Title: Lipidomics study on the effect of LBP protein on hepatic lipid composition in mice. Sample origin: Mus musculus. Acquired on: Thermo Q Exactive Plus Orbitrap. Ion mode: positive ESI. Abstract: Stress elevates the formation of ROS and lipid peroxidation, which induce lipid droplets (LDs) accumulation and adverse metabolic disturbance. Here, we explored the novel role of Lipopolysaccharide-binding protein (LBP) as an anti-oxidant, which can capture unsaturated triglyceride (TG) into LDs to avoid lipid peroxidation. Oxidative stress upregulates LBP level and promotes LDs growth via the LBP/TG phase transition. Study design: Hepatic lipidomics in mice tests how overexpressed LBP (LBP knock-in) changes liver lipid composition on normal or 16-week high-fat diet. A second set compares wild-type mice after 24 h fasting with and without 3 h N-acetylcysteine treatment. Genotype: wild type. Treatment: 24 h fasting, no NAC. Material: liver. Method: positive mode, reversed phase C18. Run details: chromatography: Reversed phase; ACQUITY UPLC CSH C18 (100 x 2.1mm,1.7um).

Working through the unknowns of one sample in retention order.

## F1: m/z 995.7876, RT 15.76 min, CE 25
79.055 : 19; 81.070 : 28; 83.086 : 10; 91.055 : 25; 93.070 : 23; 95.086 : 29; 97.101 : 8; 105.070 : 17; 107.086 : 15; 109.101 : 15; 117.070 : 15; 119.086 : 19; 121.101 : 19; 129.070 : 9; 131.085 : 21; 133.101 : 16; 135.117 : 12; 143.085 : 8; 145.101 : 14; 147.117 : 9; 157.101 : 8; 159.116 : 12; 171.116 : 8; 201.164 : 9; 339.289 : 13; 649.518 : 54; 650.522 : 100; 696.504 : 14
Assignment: The ion is C65H104NO6+. Class: Glycerolipids. What was isolated is the M+1 isotope of that ion.

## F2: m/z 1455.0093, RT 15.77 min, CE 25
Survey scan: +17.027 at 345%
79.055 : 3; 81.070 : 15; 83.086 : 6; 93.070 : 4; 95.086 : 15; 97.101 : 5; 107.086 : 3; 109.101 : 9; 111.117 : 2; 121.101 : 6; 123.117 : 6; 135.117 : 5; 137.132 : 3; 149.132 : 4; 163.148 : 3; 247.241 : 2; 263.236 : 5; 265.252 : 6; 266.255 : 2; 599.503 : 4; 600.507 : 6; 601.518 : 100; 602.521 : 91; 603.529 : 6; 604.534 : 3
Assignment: Tentative composition C81H147O17P2+. What was isolated is the M+1 isotope of that ion.

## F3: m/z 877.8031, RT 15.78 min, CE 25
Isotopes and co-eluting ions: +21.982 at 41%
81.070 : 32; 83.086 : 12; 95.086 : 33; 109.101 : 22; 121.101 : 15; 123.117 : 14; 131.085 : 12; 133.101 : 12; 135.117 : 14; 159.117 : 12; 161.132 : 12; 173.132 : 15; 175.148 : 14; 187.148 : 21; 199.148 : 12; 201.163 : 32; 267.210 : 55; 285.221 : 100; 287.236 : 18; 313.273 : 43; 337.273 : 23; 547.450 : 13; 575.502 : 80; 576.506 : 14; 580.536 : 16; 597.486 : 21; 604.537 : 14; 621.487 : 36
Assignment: Tentative composition C55H106NO6+.
